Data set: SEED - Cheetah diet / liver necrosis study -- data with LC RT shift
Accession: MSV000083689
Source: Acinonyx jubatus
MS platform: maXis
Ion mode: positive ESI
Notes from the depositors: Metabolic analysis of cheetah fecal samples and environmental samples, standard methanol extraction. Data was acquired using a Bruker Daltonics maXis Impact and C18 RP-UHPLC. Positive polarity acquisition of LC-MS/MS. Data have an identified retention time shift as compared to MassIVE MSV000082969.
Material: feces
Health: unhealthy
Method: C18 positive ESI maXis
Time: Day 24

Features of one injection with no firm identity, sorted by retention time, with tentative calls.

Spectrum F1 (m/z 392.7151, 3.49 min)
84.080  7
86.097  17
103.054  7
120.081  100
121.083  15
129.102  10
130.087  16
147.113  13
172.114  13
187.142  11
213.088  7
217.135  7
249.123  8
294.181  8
Fragments with one fitting formula: 147.113 C6H15N2O2+, 130.087 C6H12NO2+, 120.081 C8H10N+, 103.054 C8H7+, 84.080 C5H10N+. Possible markers: 120.081 (phenylalanine immonium).

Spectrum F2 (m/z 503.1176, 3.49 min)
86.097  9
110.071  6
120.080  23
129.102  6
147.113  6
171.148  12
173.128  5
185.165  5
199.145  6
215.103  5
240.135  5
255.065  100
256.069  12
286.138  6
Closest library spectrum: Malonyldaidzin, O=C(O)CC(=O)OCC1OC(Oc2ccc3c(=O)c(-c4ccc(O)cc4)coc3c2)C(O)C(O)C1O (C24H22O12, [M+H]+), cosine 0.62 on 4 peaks; too weak to name it. Ranked ion formulas (unconfirmed): C18H24N4O11P+ (score 0.30, explains 84%). Fragments with one fitting formula: 129.102 C6H13N2O+, 86.097 C5H12N+.

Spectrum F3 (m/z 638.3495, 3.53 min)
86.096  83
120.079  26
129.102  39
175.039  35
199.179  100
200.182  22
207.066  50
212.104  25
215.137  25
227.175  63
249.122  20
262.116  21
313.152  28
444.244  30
Ion C29H48N7O9+, likely [M+H]+ of C29H47N7O9; structure open. This scan alone may not settle the call. (p = 0.83).
Candidates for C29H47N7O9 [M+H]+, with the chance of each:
- CCC(C)C(NC(=O)C1CCCN1C(=O)CNC(=O)C(NC(=O)C1CCCN1C(=O)C1CCCN1C(=O)CN)C(C)O)C(=O)O (in silico), p=0.06
- CC(C)CC(NC(=O)C1CCCN1C(=O)CNC(=O)C(NC(=O)C1CCCN1C(=O)C1CCCN1C(=O)CN)C(C)O)C(=O)O (in silico), p=0.04
- something else, p=0.90
Peak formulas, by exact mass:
- 86.096 = C5H12N+
- 129.102 = C6H13N2O+
- 175.039 = C10H7O3+
- 199.179 = C11H23N2O+
- 212.104 = C11H16O4+•
- 227.175 = C12H23N2O2+
- 249.122 = C13H17N2O3+
- 444.244 = C19H34N5O7+ (C10H14N2O2 lost)

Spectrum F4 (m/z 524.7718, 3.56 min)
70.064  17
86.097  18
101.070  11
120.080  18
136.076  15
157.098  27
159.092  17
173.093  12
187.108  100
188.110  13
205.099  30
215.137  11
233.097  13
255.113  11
Fragments with one fitting formula: 159.092 C10H11N2+, 120.080 C8H10N+, 101.070 C4H9N2O+. Possible markers: 159.092 (tryptophan immonium), 120.080 (phenylalanine immonium).

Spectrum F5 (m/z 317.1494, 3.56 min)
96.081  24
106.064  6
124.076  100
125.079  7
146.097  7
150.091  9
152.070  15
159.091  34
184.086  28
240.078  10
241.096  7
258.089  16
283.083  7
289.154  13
Ion C17H21N2O4+, likely [M+H]+ of C17H20N2O4; structure open. Likely class: Carboxylic acids and derivatives. This scan alone may not settle the call. (p = 0.86).
Peak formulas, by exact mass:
- 96.081 = C6H10N+
- 106.064 = C7H8N+
- 124.076 = C7H10NO+ (C10H11NO3 lost)
- 150.091 = C9H12NO+ (C8H9NO3 lost)
- 152.070 = C8H10NO2+ (C9H11NO2 lost)
- 159.091 = C10H11N2+ (C7H10O4 lost)
- 240.078 = C15H12O3+•
- 241.096 = C14H13N2O2+ (C3H8O2 lost)
- 258.089 = C15H14O4+•
- 289.154 = C16H21N2O3+ (CO lost)

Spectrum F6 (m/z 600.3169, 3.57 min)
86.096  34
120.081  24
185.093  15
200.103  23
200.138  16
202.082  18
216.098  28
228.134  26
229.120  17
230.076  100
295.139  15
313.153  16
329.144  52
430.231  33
Fragments with one fitting formula: 86.096 C5H12N+. Possible markers: 86.096 (leucine or isoleucine immonium).

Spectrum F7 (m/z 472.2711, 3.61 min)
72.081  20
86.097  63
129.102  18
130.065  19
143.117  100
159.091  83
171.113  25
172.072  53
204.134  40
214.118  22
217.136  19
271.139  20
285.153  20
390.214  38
Fragments with one fitting formula: 171.113 C8H15N2O2+, 159.091 C10H11N2+, 143.117 C7H15N2O+, 130.065 C9H8N+, 129.102 C6H13N2O+, 86.097 C5H12N+, 72.081 C4H10N+. Possible markers: 159.091 (tryptophan immonium), 130.065 (indole methylene), 86.097 (leucine or isoleucine immonium).

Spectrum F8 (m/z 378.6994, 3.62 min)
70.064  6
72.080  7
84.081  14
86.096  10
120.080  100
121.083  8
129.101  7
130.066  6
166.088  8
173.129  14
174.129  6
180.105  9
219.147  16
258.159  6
Fragments with one fitting formula: 120.080 C8H10N+, 86.096 C5H12N+, 84.081 C5H10N+, 72.080 C4H10N+. Possible markers: 120.080 (phenylalanine immonium).

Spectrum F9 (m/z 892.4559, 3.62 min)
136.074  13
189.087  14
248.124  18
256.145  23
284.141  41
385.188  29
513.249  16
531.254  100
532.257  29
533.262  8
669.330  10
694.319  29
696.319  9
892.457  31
[M+H]+ of C44H61N9O11; probably CC(C)C(N)C(=O)NC(C(=O)NC(Cc1ccc(O)cc1)C(=O)N1CCCC1C(=O)NC(Cc1c[nH]c2ccccc12)C(=O)NC(C(=O)NC(CCC(N)=O)C(=O)O)C(C)O)C(C)C or a near isomer. (p = 0.74).
Candidates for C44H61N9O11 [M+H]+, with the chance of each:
- CC(C)C(N)C(=O)NC(C(=O)NC(Cc1ccc(O)cc1)C(=O)N1CCCC1C(=O)NC(Cc1c[nH]c2ccccc12)C(=O)NC(C(=O)NC(CCC(N)=O)C(=O)O)C(C)O)C(C)C, p=0.74
- something else, p=0.26
Peak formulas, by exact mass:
- 136.074 = C6H8N4+•
- 256.145 = C15H18N3O+
- 284.141 = C18H20O3+•
- 892.457 = C44H62N9O11+ precursor

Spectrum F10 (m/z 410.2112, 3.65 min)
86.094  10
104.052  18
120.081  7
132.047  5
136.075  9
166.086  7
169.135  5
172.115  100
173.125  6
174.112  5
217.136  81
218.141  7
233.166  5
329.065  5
Ion C20H32N3O4S+, likely [M+H]+ of C20H31N3O4S; structure open. Likely class: Polypeptides. (p = 0.97).
Candidates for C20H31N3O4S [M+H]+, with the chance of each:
- Met-Leu-Phe acetate salt, CSCCC(N)C(=O)NC(CC(C)C)C(=O)NC(Cc1ccccc1)C(=O)O, p=0.30
- Met-Ile-Phe, CCC(C)C(NC(=O)C(N)CCSC)C(=O)NC(Cc1ccccc1)C(=O)O, p=0.10
- something else, p=0.60
Peak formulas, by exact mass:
- 104.052 = C4H10NS+
- 120.081 = C8H10N+
- 132.047 = C5H10NOS+
- 136.075 = C8H10NO+
- 166.086 = C9H12NO2+
- 172.115 = C9H18NS+
- 174.112 = C8H16NO3+
- 217.136 = C10H21N2OS+ (C10H11NO3 lost)

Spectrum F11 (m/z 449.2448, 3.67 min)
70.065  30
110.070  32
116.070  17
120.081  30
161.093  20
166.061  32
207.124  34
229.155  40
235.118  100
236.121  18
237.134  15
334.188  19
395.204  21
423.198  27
Probably not a sample metabolite as such: magnesium adduct ion, MgC17H37N4O8+. (p = 0.81)

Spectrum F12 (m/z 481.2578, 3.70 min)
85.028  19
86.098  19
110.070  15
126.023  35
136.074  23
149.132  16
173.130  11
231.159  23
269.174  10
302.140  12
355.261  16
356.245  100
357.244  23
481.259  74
Ion C21H41N2O8S+, likely [M+H]+ of C21H40N2O8S; structure open.

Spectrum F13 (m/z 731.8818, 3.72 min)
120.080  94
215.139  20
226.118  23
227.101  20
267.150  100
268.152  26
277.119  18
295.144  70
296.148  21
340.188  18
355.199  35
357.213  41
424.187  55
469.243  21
Unassigned.

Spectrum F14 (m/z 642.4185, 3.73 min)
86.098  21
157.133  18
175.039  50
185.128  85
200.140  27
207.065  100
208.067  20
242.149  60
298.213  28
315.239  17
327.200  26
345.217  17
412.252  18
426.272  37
Ion C30H56N7O8+, likely [M+H]+ of C30H55N7O8; structure open. Likely class: Carboxylic acids and derivatives. This scan alone may not settle the call. (p = 0.91).
Peak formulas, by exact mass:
- 157.133 = C8H17N2O+
- 175.039 = C10H7O3+
- 185.128 = C9H17N2O2+
- 207.065 = C11H11O4+
- 242.149 = C11H20N3O3+
- 315.239 = C15H31N4O3+
- 327.200 = C14H31O8+
- 345.217 = C20H29N2O3+
- 412.252 = C14H34N7O7+

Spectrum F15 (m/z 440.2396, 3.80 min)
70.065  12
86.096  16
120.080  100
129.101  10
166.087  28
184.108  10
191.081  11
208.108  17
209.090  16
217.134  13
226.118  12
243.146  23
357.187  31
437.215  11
Fragments with one fitting formula: 120.080 C8H10N+, 86.096 C5H12N+, 70.065 C4H8N+. Possible markers: 120.080 (phenylalanine immonium), 86.096 (leucine or isoleucine immonium).
